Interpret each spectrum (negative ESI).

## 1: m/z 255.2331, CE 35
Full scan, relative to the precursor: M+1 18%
strong (>30%): 59.0135 [C2H3O2-] 255.2325 [C16H31O2- precursor]
medium (5-30%): 156.9903
Interpretation: Ion C16H31O2-, likely [M-H]- of C16H32O2; structure open. Retention 11.3 min.
Structure candidates for C16H32O2 [M-H]-, most likely first: Tetradecyl acetate, CCCCCCCCCCCCCCOC(C)=O: 0.25; tetradecan-2-yl acetate, CCCCCCCCCCCCC(C)OC(C)=O: 0.06; tetradecan-7-yl acetate, CCCCCCCC(CCCCCC)OC(C)=O: 0.04; tetradecan-6-yl acetate, CCCCCCCCC(CCCCC)OC(C)=O: 0.03; other: 0.62

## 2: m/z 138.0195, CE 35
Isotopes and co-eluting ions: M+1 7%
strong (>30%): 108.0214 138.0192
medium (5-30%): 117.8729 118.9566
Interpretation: Ion formula C6H4NO3-; adduct and structure open. Retention 11.3 min.

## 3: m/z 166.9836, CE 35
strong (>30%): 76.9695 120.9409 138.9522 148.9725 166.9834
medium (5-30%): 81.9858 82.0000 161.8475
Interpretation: Reads as inorganic or metal-containing ion. Retention 11.3 min.

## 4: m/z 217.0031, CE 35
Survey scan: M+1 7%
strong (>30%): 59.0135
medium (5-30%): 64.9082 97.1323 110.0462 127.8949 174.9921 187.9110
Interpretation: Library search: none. Candidate ion formulas, none certain: C4H11O6P2- 0.29; C5H5N4O4S- 0.09. Mass differences fit C2H2O to 174.9921. Retention 11.3 min.

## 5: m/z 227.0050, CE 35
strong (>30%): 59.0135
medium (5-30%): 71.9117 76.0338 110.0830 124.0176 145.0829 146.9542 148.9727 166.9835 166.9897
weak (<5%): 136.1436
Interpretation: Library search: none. Candidate ion formulas, none certain: C6H11O5S2- 0.30. The spectrum may be mixed. Retention 11.3 min.

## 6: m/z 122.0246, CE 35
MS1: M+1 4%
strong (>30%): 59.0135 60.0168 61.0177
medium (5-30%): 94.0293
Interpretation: Ion C6H4NO2-, likely [M-H]- of C6H5NO2; structure open. Retention 11.3 min.

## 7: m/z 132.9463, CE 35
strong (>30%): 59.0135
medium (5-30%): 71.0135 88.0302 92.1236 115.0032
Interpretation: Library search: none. No formula scored well. Retention 11.3 min.

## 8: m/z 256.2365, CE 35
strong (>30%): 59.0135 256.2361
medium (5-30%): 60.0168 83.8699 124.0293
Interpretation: Ion formula C16H31O2-; adduct and structure open. What was isolated is the M+1 isotope of that ion. Retention 11.3 min.

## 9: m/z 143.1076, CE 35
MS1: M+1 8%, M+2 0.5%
strong (>30%): 59.0135 [C2H3O2- (C6H12 lost)]
medium (5-30%): 80.9164 143.1073 [C8H15O2- precursor]
weak (<5%): 103.0244
Interpretation: Ion C8H15O2-, likely [M-H]- of C8H16O2; structure open. Retention 11.4 min.
Structure candidates for C8H16O2 [M-H]-, most likely first: Hexyl acetate, CCCCCCOC(C)=O: 0.19; octanoate, CCCCCCCC(=O)O: 0.07; 5,5-dimethylhexanoic acid, CC(C)(C)CCCC(=O)O: 0.03; Valproic acid, CCCC(CCC)C(=O)O: 0.03; other: 0.68

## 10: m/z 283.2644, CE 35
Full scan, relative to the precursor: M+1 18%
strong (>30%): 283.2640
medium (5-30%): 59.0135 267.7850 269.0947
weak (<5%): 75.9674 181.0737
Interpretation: Ion formula C18H35O2-; adduct and structure open. Retention 11.4 min.

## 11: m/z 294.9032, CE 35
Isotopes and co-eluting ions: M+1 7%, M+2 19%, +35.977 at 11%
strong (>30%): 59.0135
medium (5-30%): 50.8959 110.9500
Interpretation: Likely salt cluster ion: C4H6O8ClK2-. This scan alone may not settle the call. Retention 11.4 min.

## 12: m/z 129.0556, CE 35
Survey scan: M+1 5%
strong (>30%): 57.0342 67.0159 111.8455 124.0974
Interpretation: Ion formula C6H9O3-; adduct and structure open. Some main peaks are unassigned, so the spectrum may be mixed. Retention 11.4 min.

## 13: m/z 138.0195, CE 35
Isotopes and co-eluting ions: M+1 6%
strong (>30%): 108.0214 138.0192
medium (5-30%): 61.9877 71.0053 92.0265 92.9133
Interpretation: Ion formula C6H4NO3-; adduct and structure open. Retention 11.4 min.

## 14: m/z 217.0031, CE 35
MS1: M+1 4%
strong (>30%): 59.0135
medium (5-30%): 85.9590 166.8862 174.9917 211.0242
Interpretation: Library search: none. Candidate ion formulas, none certain: C4H11O6P2- 0.10. Mass differences fit C2H2O to 174.9917. Retention 11.4 min.

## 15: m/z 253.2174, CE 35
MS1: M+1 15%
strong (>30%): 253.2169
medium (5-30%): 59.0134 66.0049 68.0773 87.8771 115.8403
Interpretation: Ion formula probably C16H29O2-. Retention 11.4 min.

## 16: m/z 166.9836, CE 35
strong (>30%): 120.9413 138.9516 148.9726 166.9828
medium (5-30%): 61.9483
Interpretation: Reads as inorganic or metal-containing ion. This scan alone may not settle the call. Retention 11.4 min.

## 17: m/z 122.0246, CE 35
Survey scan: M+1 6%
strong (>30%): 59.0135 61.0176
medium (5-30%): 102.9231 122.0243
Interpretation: Ion formula C6H4NO2-; adduct and structure open. Retention 11.4 min.

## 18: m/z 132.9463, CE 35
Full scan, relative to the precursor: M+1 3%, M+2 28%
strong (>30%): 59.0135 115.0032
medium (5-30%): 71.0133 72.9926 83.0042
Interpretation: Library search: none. No formula scored well. Retention 11.4 min.

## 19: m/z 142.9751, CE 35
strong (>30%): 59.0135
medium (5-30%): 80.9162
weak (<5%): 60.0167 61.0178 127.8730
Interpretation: Ion formula probably C2H4ClO5-. Another ion of the same compound would help confirm this. The spectrum may be mixed. Retention 11.4 min.

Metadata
Organism: Vibrio cholerae
Instrument: Thermo Fusion Orbitrap
Sample: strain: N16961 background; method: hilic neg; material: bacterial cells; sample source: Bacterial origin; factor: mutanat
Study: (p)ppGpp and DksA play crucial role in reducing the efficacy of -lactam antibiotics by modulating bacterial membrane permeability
